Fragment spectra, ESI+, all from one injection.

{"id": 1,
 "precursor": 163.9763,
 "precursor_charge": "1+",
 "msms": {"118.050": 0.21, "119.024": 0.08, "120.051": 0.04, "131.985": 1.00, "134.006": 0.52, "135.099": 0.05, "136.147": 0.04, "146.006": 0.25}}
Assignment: Likely inorganic or metal-containing ion. A better scan would help confirm this. Estimated probability 0.78. Elutes at 5.8 min.

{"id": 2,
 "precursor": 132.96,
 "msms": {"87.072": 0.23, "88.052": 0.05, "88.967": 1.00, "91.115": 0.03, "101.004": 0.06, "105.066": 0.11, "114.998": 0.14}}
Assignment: Likely inorganic or metal-containing ion. A better scan would help confirm this. Estimated probability 0.78. Elutes at 5.8 min.

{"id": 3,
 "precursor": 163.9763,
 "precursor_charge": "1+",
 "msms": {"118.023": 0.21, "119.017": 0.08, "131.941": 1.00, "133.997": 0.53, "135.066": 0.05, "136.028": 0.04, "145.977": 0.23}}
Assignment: Likely inorganic or metal-containing ion. A better scan would help confirm this. Estimated probability 0.78. Elutes at 5.8 min.

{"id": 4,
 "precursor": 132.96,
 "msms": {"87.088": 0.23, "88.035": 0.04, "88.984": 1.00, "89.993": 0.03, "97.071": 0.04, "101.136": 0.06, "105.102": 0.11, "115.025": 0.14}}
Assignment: Likely inorganic or metal-containing ion. A better scan would help confirm this. Estimated probability 0.78. Elutes at 5.8 min.

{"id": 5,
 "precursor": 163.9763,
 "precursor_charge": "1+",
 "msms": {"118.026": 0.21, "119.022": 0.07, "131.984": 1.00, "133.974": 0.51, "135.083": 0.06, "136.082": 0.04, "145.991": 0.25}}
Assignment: Likely inorganic or metal-containing ion. Estimated probability 0.80. Elutes at 5.8 min.

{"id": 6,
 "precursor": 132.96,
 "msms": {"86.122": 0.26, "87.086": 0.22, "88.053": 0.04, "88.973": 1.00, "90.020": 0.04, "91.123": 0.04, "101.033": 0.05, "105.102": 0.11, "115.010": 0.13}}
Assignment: Likely inorganic or metal-containing ion. A better scan would help confirm this. Estimated probability 0.78. Elutes at 5.8 min.

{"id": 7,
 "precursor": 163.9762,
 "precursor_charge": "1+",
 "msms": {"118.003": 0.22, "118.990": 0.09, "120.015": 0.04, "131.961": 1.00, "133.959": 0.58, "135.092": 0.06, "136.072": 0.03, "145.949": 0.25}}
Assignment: Likely inorganic or metal-containing ion. A better scan would help confirm this. Estimated probability 0.78. Elutes at 5.8 min.

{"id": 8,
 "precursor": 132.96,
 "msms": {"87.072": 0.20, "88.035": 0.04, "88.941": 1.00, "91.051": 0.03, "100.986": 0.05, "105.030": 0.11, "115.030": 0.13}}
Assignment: Likely inorganic or metal-containing ion. A better scan would help confirm this. Estimated probability 0.78. Elutes at 5.8 min.

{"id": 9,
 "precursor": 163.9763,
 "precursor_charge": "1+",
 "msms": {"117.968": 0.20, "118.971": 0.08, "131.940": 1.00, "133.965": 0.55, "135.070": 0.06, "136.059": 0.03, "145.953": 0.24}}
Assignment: Likely inorganic or metal-containing ion. A better scan would help confirm this. Estimated probability 0.74. Elutes at 5.8 min.

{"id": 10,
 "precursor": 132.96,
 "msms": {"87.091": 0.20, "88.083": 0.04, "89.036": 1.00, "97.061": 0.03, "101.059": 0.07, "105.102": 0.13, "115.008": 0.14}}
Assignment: Likely inorganic or metal-containing ion. A better scan would help confirm this. Estimated probability 0.78. Elutes at 5.8 min.

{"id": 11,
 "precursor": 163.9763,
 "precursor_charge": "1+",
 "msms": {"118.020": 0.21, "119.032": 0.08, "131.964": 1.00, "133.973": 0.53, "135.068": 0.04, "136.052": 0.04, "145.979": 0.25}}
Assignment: Likely inorganic or metal-containing ion. A better scan would help confirm this. Estimated probability 0.78. Elutes at 5.8 min.

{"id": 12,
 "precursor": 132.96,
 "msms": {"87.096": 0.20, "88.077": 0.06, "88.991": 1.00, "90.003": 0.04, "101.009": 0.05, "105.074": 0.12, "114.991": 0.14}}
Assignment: Likely inorganic or metal-containing ion. A better scan would help confirm this. Estimated probability 0.78. Elutes at 5.9 min.

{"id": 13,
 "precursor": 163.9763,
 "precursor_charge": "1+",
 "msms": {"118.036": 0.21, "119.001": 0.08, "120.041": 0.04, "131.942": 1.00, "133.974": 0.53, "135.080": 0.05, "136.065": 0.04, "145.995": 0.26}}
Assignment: Likely inorganic or metal-containing ion. A better scan would help confirm this. Estimated probability 0.78. Elutes at 5.9 min.

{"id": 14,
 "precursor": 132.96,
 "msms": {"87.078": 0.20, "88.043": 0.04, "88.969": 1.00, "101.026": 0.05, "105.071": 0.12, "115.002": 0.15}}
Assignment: Likely inorganic or metal-containing ion. A better scan would help confirm this. Estimated probability 0.78. Elutes at 5.9 min.

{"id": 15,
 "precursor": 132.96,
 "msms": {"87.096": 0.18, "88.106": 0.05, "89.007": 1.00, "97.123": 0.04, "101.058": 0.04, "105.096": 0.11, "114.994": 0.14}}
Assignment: Likely inorganic or metal-containing ion. A better scan would help confirm this. Estimated probability 0.78. Elutes at 5.9 min.

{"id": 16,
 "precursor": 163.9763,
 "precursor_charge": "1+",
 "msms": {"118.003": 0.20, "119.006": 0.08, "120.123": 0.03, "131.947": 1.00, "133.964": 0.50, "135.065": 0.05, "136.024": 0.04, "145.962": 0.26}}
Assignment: Likely inorganic or metal-containing ion. A better scan would help confirm this. Estimated probability 0.72. Elutes at 5.9 min.

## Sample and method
Acquired on: LTQ Orbitrap Velos (Thermo Scientific)
Study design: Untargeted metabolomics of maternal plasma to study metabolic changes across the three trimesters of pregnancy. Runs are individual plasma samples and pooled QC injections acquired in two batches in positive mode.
Run type: pooled QC
Study: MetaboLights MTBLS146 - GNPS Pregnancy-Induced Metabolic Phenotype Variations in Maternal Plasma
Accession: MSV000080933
